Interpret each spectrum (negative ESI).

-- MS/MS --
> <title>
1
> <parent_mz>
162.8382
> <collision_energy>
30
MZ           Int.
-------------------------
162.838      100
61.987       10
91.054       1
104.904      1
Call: Reads as inorganic or metal-containing ion. This scan alone may not settle the call. Retention time: 108 s.

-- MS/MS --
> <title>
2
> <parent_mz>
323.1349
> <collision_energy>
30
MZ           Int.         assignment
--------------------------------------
115.075      100          C6H11O2-
61.987       19
194.216      8
225.883      8
61.068       7
Call: Tentative composition C13H23O9-. Retention time: 107 s.

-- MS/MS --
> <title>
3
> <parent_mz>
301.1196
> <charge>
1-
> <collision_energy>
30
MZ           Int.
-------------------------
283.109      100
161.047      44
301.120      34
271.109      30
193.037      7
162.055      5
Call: The ion is C16H17N2O4-. This scan alone may not settle the call. Retention time: 119 s.

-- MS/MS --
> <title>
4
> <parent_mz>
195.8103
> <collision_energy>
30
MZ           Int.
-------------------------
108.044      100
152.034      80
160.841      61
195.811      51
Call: Reads as inorganic or metal-containing ion. This scan alone may not settle the call. The spectrum may be mixed. Retention time: 102 s.

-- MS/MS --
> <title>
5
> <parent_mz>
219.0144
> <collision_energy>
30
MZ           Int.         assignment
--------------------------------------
83.049       100
145.050      85
99.008       60           C4H3O3-
129.018      41           C5H5O4- loss of C2H2O4
71.013       31           C3H3O2-
57.033       25           C3H5O-
111.008      22           C5H3O3-
101.059      15
127.039      12
85.028       12           C4H5O2-
Call: Tentative composition C7H7O8-. Retention time: 116 s.

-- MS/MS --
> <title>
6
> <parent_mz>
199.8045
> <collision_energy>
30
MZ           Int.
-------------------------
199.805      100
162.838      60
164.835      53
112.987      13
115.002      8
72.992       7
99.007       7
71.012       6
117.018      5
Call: Reads as inorganic or metal-containing ion. Retention time: 104 s.

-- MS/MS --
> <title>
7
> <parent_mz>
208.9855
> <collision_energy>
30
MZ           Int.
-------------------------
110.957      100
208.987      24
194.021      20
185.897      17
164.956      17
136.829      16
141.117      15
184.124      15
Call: Reads as inorganic or metal-containing ion. Retention time: 113 s.

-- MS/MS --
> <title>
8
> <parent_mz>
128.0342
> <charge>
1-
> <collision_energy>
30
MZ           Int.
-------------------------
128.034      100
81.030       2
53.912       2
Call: Tentative composition C5H6NO3-. This scan alone may not settle the call. Retention time: 108 s.

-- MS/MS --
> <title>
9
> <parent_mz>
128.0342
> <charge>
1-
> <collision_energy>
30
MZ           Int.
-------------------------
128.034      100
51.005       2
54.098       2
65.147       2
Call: Tentative composition C5H6NO3-. This scan alone may not settle the call. Retention time: 104 s.

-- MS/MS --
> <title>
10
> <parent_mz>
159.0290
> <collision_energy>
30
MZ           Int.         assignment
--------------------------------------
57.033       100          C3H5O-
111.007      84           C5H3O3- loss of CH4O2
115.075      64
129.018      63           C5H5O4- loss of CH2O
87.007       62           C3H3O3- loss of C3H4O2
85.028       61           C4H5O2- loss of C2H2O3
141.018      58           C6H5O4- loss of H2O
83.013       42           C4H3O2- loss of C2H4O3
71.013       28           C3H3O2- loss of C3H4O3
115.021      22
Call: Tentative composition C6H7O5-. Retention time: 113 s.

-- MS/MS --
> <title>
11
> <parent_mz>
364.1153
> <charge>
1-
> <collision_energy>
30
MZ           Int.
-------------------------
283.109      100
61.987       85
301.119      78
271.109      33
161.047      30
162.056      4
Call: Ranked ion formulas (unconfirmed): C14H23NO8P- 0.52. Assuming C14H23NO8P-: assigned ions: 271.109 C13H20O4P-, 162.056 C9H8NO2-. Retention time: 118 s.

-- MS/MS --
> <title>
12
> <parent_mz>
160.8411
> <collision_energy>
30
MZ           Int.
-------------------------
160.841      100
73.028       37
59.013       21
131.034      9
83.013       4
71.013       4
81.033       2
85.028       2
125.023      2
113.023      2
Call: No annotation. The spectrum may be mixed. Retention time: 111 s.

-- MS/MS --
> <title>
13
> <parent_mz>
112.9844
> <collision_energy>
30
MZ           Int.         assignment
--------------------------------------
68.994       100          CF3- loss of CO2
81.952       11
97.929       6
83.899       5
Call: [M-H]- of C2HF3O2, probably Trifluoroacetic acid, O=C(O)C(F)(F)F. Likely class: Carboxylic acids and derivatives. Retention time: 114 s.
Structure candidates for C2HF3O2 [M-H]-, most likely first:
82% Trifluoroacetic acid, O=C(O)C(F)(F)F
18% something else

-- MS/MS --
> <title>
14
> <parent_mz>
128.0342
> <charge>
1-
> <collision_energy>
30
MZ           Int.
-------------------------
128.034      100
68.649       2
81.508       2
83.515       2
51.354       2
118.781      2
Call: Tentative composition C5H6NO3-. This scan alone may not settle the call. Retention time: 101 s.

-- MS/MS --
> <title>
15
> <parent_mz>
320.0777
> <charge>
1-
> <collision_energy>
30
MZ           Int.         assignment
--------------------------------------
202.051      100          C11H8NO3-
184.040      85           C11H6NO2-
260.056      49
174.055      24           C10H8NO2-
158.060      21           C10H8NO-
132.045      20           C8H6NO-
188.071      20           C11H10NO2-
172.039      18           C10H6NO2-
61.987       15
144.045      14           C9H6NO-
Call: Tentative composition C15H14NO7-. Retention time: 105 s.

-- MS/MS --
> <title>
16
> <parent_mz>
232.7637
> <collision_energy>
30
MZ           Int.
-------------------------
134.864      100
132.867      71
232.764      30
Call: Reads as inorganic or metal-containing ion. This scan alone may not settle the call. Retention time: 101 s.

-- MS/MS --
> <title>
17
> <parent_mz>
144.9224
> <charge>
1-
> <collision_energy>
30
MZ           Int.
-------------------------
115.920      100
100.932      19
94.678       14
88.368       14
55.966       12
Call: Reads as inorganic or metal-containing ion. This scan alone may not settle the call. Retention time: 103 s.

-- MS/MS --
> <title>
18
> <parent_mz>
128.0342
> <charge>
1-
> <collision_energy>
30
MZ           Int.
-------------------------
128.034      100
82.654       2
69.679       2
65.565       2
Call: The ion is C5H6NO3-. This scan alone may not settle the call. Retention time: 111 s.

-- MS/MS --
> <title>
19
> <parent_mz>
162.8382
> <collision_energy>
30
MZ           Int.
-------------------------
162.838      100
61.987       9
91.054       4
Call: Reads as inorganic or metal-containing ion. This scan alone may not settle the call. Retention time: 112 s.

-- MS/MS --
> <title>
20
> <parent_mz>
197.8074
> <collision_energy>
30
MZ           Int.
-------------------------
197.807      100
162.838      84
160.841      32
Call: Reads as inorganic or metal-containing ion. This scan alone may not settle the call. Retention time: 105 s.

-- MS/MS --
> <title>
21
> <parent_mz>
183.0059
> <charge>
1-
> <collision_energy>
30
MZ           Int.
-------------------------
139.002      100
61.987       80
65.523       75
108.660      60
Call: Tentative composition C5H8ClO5-. This ion alone may not settle the call. Some main peaks are unassigned, so the spectrum may be mixed. Retention time: 117 s.

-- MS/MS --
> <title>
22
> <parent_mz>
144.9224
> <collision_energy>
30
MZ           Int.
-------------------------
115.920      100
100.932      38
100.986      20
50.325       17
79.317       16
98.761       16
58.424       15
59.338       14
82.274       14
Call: Reads as inorganic or metal-containing ion. This scan alone may not settle the call. Retention time: 107 s.

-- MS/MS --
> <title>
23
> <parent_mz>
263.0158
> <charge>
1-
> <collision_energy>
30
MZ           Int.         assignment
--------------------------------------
61.987       100
101.060      16
99.007       11           C4H3O3-
72.992       10           C2HO3-
117.018      9            C4H5O4-
180.035      8
173.009      8
112.987      7            C4HO4-
214.782      5
111.008      4
Call: Tentative composition C7H7N2O9-. Retention time: 118 s.

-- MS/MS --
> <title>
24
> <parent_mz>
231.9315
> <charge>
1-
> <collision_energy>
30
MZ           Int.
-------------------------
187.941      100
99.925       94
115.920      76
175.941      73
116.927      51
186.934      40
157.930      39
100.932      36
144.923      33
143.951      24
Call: Reads as inorganic or metal-containing ion. Retention time: 111 s.

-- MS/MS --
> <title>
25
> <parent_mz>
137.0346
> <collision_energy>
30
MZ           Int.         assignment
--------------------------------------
93.045       100          C5H5N2- loss of CO2
137.035      14           C6H5N2O2- (precursor)
93.033       13
Call: C6H5N2O2-; most likely C6H6N2O2 as [M-H]-. No structure assigned. This scan alone may not settle the call. The spectrum may be mixed. Retention time: 101 s.
Structure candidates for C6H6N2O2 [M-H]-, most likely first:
6% 6-aminonicotinic acid, Nc1ccc(C(=O)O)cn1
3% 1H-1,4-diazepine-2-carboxylic acid, O=C(O)C1=CN=CC=CN1
3% Urocanic acid, O=C(O)C=Cc1cnc[nH]1
3% 2-aminonicotinic acid, Nc1ncccc1C(=O)O
85% something else

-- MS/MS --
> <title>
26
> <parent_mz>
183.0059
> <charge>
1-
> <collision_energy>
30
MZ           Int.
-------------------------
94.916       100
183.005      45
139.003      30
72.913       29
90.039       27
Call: Tentative composition C5H8ClO5-. This ion alone may not settle the call. Some main peaks are unassigned, so the spectrum may be mixed. Retention time: 113 s.

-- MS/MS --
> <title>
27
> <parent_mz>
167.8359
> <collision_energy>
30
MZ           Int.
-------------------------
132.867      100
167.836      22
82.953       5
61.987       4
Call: Reads as inorganic or metal-containing ion. This scan alone may not settle the call. Retention time: 100 s.

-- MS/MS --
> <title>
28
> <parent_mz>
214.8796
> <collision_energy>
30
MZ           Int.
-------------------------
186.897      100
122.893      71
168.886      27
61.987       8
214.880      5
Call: Reads as inorganic or metal-containing ion. Retention time: 117 s.

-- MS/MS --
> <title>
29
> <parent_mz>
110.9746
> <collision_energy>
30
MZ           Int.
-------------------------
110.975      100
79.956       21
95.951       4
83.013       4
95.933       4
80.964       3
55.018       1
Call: Reads as inorganic or metal-containing ion. Retention time: 116 s.

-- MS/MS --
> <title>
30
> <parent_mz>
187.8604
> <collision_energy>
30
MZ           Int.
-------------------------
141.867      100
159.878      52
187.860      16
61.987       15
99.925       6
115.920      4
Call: Reads as inorganic or metal-containing ion. Retention time: 116 s.

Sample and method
Source: Arabidopsis thaliana
Acquired on: Thermo Q Exactive HF hybrid Orbitrap
Sample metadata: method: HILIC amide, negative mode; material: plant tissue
Dataset: Arabidopsis Nit1 knockout metabolomics
Repository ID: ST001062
